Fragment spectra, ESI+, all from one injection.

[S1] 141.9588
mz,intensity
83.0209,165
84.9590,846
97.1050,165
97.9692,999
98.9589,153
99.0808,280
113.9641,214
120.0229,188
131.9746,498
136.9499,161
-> Mass differences fit CO to 113.9641, CO2 to 97.9692. No confident formula. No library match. RT = 1.6 min

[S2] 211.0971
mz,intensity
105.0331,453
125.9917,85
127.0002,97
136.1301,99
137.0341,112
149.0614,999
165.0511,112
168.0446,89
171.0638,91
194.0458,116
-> Best ion formula, uncertain: C11H15O4+. Much of the strong signal is not assigned to this ion. RT = 1.8 min

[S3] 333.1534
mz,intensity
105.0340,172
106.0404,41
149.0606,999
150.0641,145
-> Likely Diethylene glycol dibenzoate, O=C(OCCOCCOC(=O)c1ccccc1)c1ccccc1 (C18H18O5, [M+NH4]+). What was isolated is the M+1 isotope of that ion. (p = 0.75). RT = 1.8 min

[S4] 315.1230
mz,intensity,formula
105.0332,177,C7H5O+
149.0604,999,C9H9O2+
150.0639,162,
-> Tentatively Diethylene glycol dibenzoate, O=C(OCCOCCOC(=O)c1ccccc1)c1ccccc1 or a related isomer (C18H18O5, [M+H]+). This scan alone may not settle the call. (p = 0.69). RT = 1.8 min.
Candidates for C18H18O5 [M+H]+, with the chance of each: Diethylene glycol dibenzoate, O=C(OCCOCCOC(=O)c1ccccc1)c1ccccc1: 0.46; none of these: 0.54

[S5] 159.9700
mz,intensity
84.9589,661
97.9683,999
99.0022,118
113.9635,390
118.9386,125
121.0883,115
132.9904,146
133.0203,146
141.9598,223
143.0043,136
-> Reads as inorganic or metal-containing ion. (p = 0.65). RT = 1.9 min

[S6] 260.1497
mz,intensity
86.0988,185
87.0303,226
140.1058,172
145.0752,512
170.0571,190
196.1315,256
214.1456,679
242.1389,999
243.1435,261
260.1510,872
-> Best ion formula, uncertain: C12H22NO5+. RT = 1.9 min

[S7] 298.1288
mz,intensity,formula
87.0319,214,
120.0826,92,
131.0553,135,
132.0808,161,C9H10N+
153.0412,283,
234.1159,346,
252.1201,95,
262.1142,337,
280.1195,999,C14H18NO5+ (H2O lost)
281.1192,261,
-> Best ion formula, uncertain: C14H20NO6+. (p = 0.88). RT = 1.9 min

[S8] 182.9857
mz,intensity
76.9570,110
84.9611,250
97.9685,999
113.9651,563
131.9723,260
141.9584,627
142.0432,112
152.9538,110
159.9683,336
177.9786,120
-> Reads as inorganic or metal-containing ion. (p = 0.80). RT = 2.0 min

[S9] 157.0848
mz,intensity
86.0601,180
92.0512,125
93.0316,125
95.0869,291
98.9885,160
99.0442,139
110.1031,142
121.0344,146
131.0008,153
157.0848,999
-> Small ions: 99.0442 C5H7O2+, 86.0601 C4H8NO+. No confident formula. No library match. RT = 2.0 min

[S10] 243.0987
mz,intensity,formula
84.9591,175,
110.0232,96,C5H4NO2+
117.0550,285,C5H9O3+
124.9691,83,
127.0506,999,C5H7N2O2+
128.0500,137,C9H6N+
159.9726,67,
175.9764,84,
215.0160,71,
226.9632,67,
-> Ion C10H15N2O5+, likely [M+H]+ of C10H14N2O5; structure open. (p = 0.81). RT = 2.0 min.
Candidates for C10H14N2O5 [M+H]+, with the chance of each: Thymidine, Cc1cn(C2CC(O)C(CO)O2)c(=O)[nH]c1=O: 0.24; 5-Methyl-3-deoxyuridine, Cc1cn(C2OC(CO)CC2O)c(=O)[nH]c1=O: 0.04; none of these: 0.72

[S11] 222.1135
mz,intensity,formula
100.9901,107,
118.0628,85,
118.9417,97,
119.0724,90,
131.0038,116,
149.0124,207,
158.0961,141,C11H12N+ (CH2O2 + H2O lost)
165.0058,97,
176.1073,999,C11H14NO+ (CH2O2 lost)
193.0043,221,
-> Ion C12H16NO3+, likely [M+H]+ of C12H15NO3; structure open. (p = 0.82). RT = 2.1 min

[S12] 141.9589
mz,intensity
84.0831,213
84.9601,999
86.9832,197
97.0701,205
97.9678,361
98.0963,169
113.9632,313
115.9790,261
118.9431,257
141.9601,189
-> Reads as inorganic or metal-containing ion. This scan alone may not settle the call. (p = 0.78). RT = 2.2 min

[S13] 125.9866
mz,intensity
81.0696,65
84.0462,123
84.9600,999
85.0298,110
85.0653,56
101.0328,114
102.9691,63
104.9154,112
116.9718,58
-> Reads as inorganic or metal-containing ion. (p = 0.80). RT = 2.3 min

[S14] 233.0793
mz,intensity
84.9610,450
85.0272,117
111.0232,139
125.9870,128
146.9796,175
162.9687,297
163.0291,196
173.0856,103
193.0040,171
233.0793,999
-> Best ion formula, uncertain: C11H14NaO4+. This ion alone may not settle the call. Much of the strong signal is not assigned to this ion. RT = 2.3 min

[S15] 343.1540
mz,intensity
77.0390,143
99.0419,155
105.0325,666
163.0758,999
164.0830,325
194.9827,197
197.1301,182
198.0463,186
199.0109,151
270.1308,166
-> [M+H]+ of C20H22O5; probably Di(propylene glycol) dibenzoate, CC(COCC(C)OC(=O)c1ccccc1)OC(=O)c1ccccc1 or a near isomer. RT = 2.3 min

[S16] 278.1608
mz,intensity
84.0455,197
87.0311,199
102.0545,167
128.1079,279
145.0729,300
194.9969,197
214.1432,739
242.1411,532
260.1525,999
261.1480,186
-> Ion formula C12H24NO6+; adduct and structure open. This scan alone may not settle the call. RT = 2.3 min

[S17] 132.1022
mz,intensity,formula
86.0962,999,C5H12N+ (CH2O2 lost)
87.1006,99,
93.0208,57,
103.0939,44,
113.9316,41,
113.9610,52,
118.0464,44,
132.1012,313,precursor
-> Tentatively Leucine, CC(C)CC(N)C(=O)O or a related isomer (C6H13NO2, [M+H]+). Class: Carboxylic acids and derivatives. This scan alone may not settle the call. (p = 0.57). RT = 2.4 min.
Candidates for C6H13NO2 [M+H]+, with the chance of each: Leucine, CC(C)CC(N)C(=O)O: 0.57; Isoleucine, CCC(C)C(N)C(=O)O: 0.06; none of these: 0.37

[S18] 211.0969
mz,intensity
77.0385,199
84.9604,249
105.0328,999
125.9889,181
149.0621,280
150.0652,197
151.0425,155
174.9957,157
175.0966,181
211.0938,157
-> Best ion formula, uncertain: C11H15O4+. Much of the strong signal is not assigned to this ion. RT = 2.4 min

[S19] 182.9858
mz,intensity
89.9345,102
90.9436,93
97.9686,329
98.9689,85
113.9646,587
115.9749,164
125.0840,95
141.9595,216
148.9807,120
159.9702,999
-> Reads as inorganic or metal-containing ion. (p = 0.65). RT = 2.4 min

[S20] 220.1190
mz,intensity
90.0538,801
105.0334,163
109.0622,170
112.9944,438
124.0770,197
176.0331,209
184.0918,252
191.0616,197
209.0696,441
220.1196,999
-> Ion formula C9H18NO5+; adduct and structure open. This scan alone may not settle the call. Much of the strong signal is not assigned to this ion. RT = 2.4 min

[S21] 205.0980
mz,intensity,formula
118.0651,139,C8H8N+ (piece *c1c[nH]c2ccccc12)
132.0791,55,
142.0662,48,C10H8N+ (CH5NO2 lost)
144.0802,108,
146.0609,222,C9H8NO+ (C2H5NO lost)
147.0653,52,
159.0935,80,
188.0718,999,C11H10NO2+ (NH3 lost)
189.0754,73,
205.0962,59,precursor
-> Likely Tryptophan, NC(Cc1c[nH]c2ccccc12)C(=O)O (C11H12N2O2, [M+H]+). Class: Indoles and derivatives. (p = 0.82). RT = 2.4 min.
Candidates for C11H12N2O2 [M+H]+, with the chance of each: Tryptophan, NC(Cc1c[nH]c2ccccc12)C(=O)O: 0.82; none of these: 0.18

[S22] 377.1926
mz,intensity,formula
116.0716,139,C5H10NO2+
150.0921,98,C9H12NO+
198.1148,206,C13H14N2+•
215.1395,157,C10H19N2O3+
216.1248,710,
293.1485,443,
341.1726,999,C16H25N2O6+ (2 H2O lost)
342.1776,143,
359.1835,448,C16H27N2O7+ (H2O lost)
377.1923,204,precursor
-> Ion C16H29N2O8+, likely [M+H]+ of C16H28N2O8; structure open. Class: Carboxylic acids and derivatives. (p = 0.87). RT = 2.5 min.
Candidates for C16H28N2O8 [M+H]+, with the chance of each: CC(C)C(NCC(=O)C(O)C(O)C(O)CO)C(=O)N1CCCC1C(=O)O (in silico): 0.09; CC(C)C(NCC1(O)OC(CO)C(O)C1O)C(=O)N1CCCC1C(=O)O (in silico): 0.05; none of these: 0.86

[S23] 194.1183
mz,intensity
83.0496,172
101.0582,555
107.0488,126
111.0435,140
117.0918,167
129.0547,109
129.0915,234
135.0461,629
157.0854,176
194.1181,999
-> Ion C11H16NO2+, likely [M+H]+ of C11H15NO2; structure open. RT = 2.5 min

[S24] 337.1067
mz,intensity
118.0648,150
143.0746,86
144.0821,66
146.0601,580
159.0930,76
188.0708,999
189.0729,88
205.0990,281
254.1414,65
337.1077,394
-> Small ions: 118.0648 C8H8N+. No confident formula. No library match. RT = 2.5 min

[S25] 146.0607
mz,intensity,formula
86.0955,70,
91.0526,186,
117.0571,86,
118.0661,999,C8H8N+ (CO lost)
119.0657,74,
146.0600,986,precursor
-> Ion formula C9H8NO+; adduct and structure open. This scan alone may not settle the call. (p = 0.97). RT = 2.5 min

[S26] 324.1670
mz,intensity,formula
84.0431,516,
96.0445,614,C5H6NO+
101.0706,839,C4H9N2O+
126.0558,891,C6H8NO2+
138.0560,379,C7H8NO2+
144.0666,999,C6H10NO3+
145.0752,375,
227.1049,790,C13H13N3O+•
305.1448,385,
311.1706,568,
-> Best ion formula, uncertain: C14H22N5O4+. The call may need more than this one scan. (p = 0.55). RT = 2.5 min.
Candidates for C14H21N5O4 [M+H]+, with the chance of each: CC(NC(=O)C(Cc1cnc[nH]1)NC(=O)C1CCCN1)C(=O)O: 0.33; none of these: 0.67

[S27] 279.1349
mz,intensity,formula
91.0540,152,C7H7+
116.0707,999,C5H10NO2+
119.0486,156,C8H7O+
136.0767,976,C8H10NO+
137.0788,104,
208.9887,71,
214.1440,202,
242.1410,116,
260.1500,268,
279.1358,219,precursor
-> Tentatively tyrosyl-proline, NC(Cc1ccc(O)cc1)C(=O)N1CCCC1C(=O)O or a related isomer (C14H18N2O4, [M+H]+). Class: Carboxylic acids and derivatives. (p = 0.57). RT = 2.5 min.
Candidates for C14H18N2O4 [M+H]+, with the chance of each: tyrosyl-proline, NC(Cc1ccc(O)cc1)C(=O)N1CCCC1C(=O)O: 0.57; none of these: 0.43

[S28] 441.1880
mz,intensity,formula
107.0494,190,C7H7O+
136.0767,318,C8H10NO+
148.0763,173,C9H10NO+
279.1346,230,C14H19N2O4+
280.1207,285,C17H16N2O2+•
357.1445,367,C19H21N2O5+ (CH8O4 lost)
405.1697,999,
406.1710,245,
423.1786,366,C20H27N2O8+ (H2O lost)
441.1876,291,precursor
-> Best ion formula, uncertain: C20H29N2O9+. (p = 0.71). RT = 2.6 min

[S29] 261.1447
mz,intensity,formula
84.0436,468,C4H6NO+
86.0963,999,C5H12N+
116.0712,111,C5H10NO2+
130.0510,188,C5H8NO3+
132.1022,444,C6H14NO2+
152.1059,73,
156.0656,83,C7H10NO3+
188.0733,113,
198.1095,130,
244.1182,170,C11H18NO5+ (NH3 lost)
-> Tentatively gamma-Glutamylleucine, CC(C)CC(NC(=O)CCC(N)C(=O)O)C(=O)O or a related isomer (C11H20N2O5, [M+H]+). Class: Carboxylic acids and derivatives. (p = 0.58). RT = 2.6 min.
Candidates for C11H20N2O5 [M+H]+, with the chance of each: gamma-Glutamylleucine, CC(C)CC(NC(=O)CCC(N)C(=O)O)C(=O)O: 0.42; gamma-Glu-Ile, CCC(C)C(NC(=O)CCC(N)C(=O)O)C(=O)O: 0.21; Glu-Leu, CC(C)CC(NC(=O)C(N)CCC(=O)O)C(=O)O: 0.05; 2-[[(4S)-4-amino-4-carboxybutanoyl]amino]hexanoic acid, CCCCC(NC(=O)CCC(N)C(=O)O)C(=O)O: 0.05; none of these: 0.27

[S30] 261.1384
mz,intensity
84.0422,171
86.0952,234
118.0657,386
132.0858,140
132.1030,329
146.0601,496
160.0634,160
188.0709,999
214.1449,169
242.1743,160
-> Small ions: 132.1030 C6H14NO2+, 118.0657 C8H8N+. No confident formula. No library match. RT = 2.6 min

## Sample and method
Source: Homo sapiens
Mass spectrometer: maXis
Study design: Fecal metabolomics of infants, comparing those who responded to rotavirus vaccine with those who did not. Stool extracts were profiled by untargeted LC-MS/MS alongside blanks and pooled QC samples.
Treatment: antibiotic use: Never
Extract: 90% ethanol
Clinical group: rotavirus vaccine responder
Material: stool
Cesarean delivery: No
Data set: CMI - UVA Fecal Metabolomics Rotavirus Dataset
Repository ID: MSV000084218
